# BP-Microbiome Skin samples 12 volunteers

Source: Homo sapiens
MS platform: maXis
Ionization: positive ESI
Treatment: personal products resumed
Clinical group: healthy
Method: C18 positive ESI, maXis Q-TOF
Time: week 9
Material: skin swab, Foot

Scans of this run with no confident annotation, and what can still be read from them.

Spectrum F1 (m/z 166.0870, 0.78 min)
{103.053;0.070[C8H7+]  120.081;1.000[C8H10N+]  121.084;0.179  149.059;0.069[C9H9O2+]  166.087;0.821[C9H12NO2+ (precursor)]}
Result: Composition C9H12NO2+; not identified further. A better scan would help confirm this.

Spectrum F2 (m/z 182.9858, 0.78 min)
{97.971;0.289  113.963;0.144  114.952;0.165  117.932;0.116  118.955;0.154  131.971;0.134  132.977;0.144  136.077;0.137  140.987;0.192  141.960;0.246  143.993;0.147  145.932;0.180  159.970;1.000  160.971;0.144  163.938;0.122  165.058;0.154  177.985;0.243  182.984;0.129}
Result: Reads as inorganic or metal-containing ion. A better scan would help confirm this.

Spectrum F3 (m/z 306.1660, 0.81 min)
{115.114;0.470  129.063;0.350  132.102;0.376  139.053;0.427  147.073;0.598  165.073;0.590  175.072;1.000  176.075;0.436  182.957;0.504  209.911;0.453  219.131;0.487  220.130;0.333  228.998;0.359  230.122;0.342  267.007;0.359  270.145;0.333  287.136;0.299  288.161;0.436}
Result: Composition C12H24N3O6+; not identified further. A better scan would help confirm this.

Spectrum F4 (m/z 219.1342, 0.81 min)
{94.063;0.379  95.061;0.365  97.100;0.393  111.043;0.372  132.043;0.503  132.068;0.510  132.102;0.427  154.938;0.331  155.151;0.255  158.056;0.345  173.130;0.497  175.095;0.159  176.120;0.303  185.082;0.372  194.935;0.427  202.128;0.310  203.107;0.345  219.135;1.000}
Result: Ion formula probably C9H19N2O4+. A better scan would help confirm this.

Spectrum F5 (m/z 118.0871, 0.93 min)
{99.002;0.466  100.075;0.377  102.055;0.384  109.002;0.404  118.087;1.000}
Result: Composition C5H12NO2+; not identified further. A better scan would help confirm this.

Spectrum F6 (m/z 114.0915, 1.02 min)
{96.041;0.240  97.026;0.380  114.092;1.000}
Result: Composition C6H12NO+; not identified further. A better scan would help confirm this.

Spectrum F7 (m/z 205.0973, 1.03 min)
{75.067;0.033  115.055;0.036  118.066;0.048[C8H8N+ (piece *c1c[nH]c2ccccc12)]  125.003;0.045  144.076;0.059  146.060;0.291[C9H8NO+]  147.075;0.050  149.029;0.036  157.989;0.040  159.091;0.038  159.115;0.039  170.056;0.053  178.083;0.037  184.790;0.040  187.108;0.033  188.071;1.000[C11H10NO2+]  189.074;0.144  205.097;0.132[C11H13N2O2+ (precursor)]}
Result: [M+H]+ of C11H12N2O2, probably Tryptophan, NC(Cc1c[nH]c2ccccc12)C(=O)O. A better scan would help confirm this.
Ranked candidates for C11H12N2O2 [M+H]+: Tryptophan, NC(Cc1c[nH]c2ccccc12)C(=O)O: 72%; something else: 28%

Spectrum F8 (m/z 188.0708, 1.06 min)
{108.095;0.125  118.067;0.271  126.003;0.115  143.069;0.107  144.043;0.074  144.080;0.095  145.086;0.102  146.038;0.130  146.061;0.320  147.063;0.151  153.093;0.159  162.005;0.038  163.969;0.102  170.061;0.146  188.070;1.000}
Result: Composition C11H10NO2+; not identified further.

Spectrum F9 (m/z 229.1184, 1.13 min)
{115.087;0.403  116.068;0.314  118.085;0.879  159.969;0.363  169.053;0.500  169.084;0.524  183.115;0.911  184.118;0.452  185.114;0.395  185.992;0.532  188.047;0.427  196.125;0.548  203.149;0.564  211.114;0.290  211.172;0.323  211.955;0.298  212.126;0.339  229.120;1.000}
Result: Composition C10H17N2O4+; not identified further. A better scan would help confirm this. Some main peaks are unassigned, so the spectrum may be mixed.

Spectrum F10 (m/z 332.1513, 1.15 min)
{90.986;0.196  105.034;0.240[C7H5O+]  107.070;0.204[C4H11O3+]  110.073;0.236  111.079;0.209  132.100;0.280[C6H14NO2+]  149.058;1.000[C9H9O2+]  150.067;0.258  159.093;0.187  175.095;0.231[C8H15O4+]  225.113;0.218[C12H17O4+]  242.154;0.244[C16H20NO+]  275.164;0.271  276.098;0.280  290.132;0.196  303.013;0.338  303.096;0.244  315.034;0.244}
Result: Ion formula probably C18H22NO5+. A better scan would help confirm this.
Ranked candidates for C18H18O5 [M+NH4]+: Diethylene glycol dibenzoate, O=C(OCCOCCOC(=O)c1ccccc1)c1ccccc1: 29%; something else: 71%

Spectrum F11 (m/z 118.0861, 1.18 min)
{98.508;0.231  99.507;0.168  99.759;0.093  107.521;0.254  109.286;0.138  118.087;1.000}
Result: Composition C5H12NO2+; not identified further. A better scan would help confirm this.

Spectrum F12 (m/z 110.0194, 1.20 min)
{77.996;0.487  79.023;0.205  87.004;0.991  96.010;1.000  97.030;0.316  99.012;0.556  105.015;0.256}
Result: Likely magnesium adduct ion: MgC2H7O2Na+.

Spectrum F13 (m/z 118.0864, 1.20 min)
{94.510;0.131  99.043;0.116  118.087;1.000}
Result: Ion formula probably C5H12NO2+. A better scan would help confirm this.

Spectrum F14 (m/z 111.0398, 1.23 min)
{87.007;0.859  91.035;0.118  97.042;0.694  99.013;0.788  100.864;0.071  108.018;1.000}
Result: No formula scored well. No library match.

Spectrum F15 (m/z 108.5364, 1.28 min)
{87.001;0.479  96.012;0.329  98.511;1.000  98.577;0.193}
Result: Reads as inorganic or metal-containing ion. A better scan would help confirm this.

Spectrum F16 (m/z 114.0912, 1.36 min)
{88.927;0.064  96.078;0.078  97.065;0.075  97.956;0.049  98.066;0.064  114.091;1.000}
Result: Composition C6H12NO+; not identified further.

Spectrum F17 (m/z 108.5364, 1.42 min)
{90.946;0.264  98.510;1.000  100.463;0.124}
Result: Reads as inorganic or metal-containing ion. A better scan would help confirm this.

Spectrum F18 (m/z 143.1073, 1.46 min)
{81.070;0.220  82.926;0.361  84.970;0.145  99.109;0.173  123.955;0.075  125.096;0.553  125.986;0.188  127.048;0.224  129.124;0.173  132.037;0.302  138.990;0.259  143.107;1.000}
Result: Composition C8H15O2+; not identified further.

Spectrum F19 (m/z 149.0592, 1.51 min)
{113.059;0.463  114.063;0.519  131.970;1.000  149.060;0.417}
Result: Ion formula probably C9H9O2+. A better scan would help confirm this. Some main peaks are unassigned, so the spectrum may be mixed.

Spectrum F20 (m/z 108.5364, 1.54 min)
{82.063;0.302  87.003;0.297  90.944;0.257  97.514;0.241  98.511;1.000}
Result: Reads as inorganic or metal-containing ion. A better scan would help confirm this.

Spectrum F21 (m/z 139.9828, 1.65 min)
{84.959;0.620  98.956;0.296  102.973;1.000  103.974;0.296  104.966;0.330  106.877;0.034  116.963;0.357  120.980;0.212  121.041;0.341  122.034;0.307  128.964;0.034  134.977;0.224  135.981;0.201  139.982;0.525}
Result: Reads as inorganic or metal-containing ion. A better scan would help confirm this.

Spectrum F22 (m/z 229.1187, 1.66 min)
{83.086;0.127[C6H11+]  84.043;0.225[C4H6NO+]  86.095;0.132[C5H12N+]  87.098;0.134  99.113;0.205  105.041;0.138  113.097;0.167[C7H13O+]  116.071;0.487[C5H10NO2+]  118.087;0.440[C5H12NO2+]  119.085;0.141[C9H11+]  149.068;0.143  183.112;0.498[C9H15N2O2+]  184.117;0.228  185.163;0.132  195.102;0.158  211.104;0.114  213.120;0.165  229.117;1.000[C10H17N2O4+ (precursor)]}
Result: [M+H]+ of C10H16N2O4; a weak lead is Pyroglutamylvaline, CC(C)C(NC(=O)C1CCC(=O)N1)C(=O)O or something close to it. Likely class: Carboxylic acids and derivatives.
Ranked candidates for C10H16N2O4 [M+H]+: Pyroglutamylvaline, CC(C)C(NC(=O)C1CCC(=O)N1)C(=O)O: 43%; something else: 57%

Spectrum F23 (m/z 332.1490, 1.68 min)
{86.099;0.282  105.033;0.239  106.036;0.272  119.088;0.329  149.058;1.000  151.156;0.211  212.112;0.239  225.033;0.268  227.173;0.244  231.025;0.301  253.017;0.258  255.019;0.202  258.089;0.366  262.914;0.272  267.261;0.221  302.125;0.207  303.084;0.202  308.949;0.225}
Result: Ion formula probably C18H22NO5+. Some main peaks are unassigned, so the spectrum may be mixed.

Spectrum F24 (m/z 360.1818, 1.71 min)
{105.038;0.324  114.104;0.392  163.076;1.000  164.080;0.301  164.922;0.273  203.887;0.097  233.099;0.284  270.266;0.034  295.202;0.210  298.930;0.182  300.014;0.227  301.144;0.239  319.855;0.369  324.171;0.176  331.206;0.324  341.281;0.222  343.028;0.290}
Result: Ion formula probably C20H26NO5+. A better scan would help confirm this. Some main peaks are unassigned, so the spectrum may be mixed.

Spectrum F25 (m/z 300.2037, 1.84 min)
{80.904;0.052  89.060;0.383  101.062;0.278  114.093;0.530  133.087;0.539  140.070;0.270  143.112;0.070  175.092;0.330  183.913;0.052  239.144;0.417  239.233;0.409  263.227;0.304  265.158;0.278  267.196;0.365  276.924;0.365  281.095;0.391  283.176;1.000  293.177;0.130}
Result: Ion formula probably C12H30NO7+. A better scan would help confirm this. Some main peaks are unassigned, so the spectrum may be mixed.
